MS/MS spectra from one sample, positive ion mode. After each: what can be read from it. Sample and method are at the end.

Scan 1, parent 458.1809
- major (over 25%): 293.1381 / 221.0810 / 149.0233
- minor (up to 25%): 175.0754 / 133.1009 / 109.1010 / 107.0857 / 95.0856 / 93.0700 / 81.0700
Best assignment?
[M+NH4]+ of C24H24O8; a weak lead is pharacine, O=C1OCCCCOC(=O)c2ccc(cc2)C(=O)OCCCCOC(=O)c2ccc1cc2 or something close to it. Likely class: Benzene and substituted derivatives. Retention time: 5.9 min.
Ranked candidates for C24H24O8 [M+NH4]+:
  pharacine, O=C1OCCCCOC(=O)c2ccc(cc2)C(=O)OCCCCOC(=O)c2ccc1cc2 0.27
  O=C1OCCCCOC(=O)c2ccccc2C(=O)OCCCCOC(=O)c2ccccc21 0.22
  something else 0.51
Annotated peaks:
  95.0856 C7H11+
  149.0233 C8H5O3+
  175.0754 C11H11O2+
  221.0810 C12H13O4+
  293.1381 C16H21O5+

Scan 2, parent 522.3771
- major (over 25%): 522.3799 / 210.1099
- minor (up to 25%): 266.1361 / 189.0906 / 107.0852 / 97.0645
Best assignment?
Small ions: 107.0852 C8H11+, 97.0645 C6H9O+. Formula candidates: C28H53NNaO6+ 0.09. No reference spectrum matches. Retention time: 7.4 min.

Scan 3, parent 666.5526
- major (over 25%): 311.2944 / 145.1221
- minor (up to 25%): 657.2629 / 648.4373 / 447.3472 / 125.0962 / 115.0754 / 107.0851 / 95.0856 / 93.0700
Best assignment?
Tentative composition C36H76NO9+. Retention time: 7.9 min.
Ranked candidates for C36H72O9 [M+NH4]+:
  CCCCCCCCCCCCCCCCCC(=O)OCCOCCOCCOCCOCCOCCOCCOCCCC 0.49
  something else 0.51
Annotated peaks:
  93.0700 C7H9+
  95.0856 C7H11+
  107.0851 C8H11+
  115.0754 C6H11O2+
  145.1221 C8H17O2+
  311.2944 C20H39O2+

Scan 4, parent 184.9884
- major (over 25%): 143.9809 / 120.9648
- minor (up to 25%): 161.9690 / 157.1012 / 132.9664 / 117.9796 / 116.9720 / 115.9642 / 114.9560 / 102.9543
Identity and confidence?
Likely inorganic or metal-containing ion. Retention time: 8.7 min.

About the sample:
Study organism: Homo sapiens
Mass spectrometer: Q Exactive
Extract: ethanol
Material: surface swab
Setting: house
Project: Homechem LCMS data
Tags: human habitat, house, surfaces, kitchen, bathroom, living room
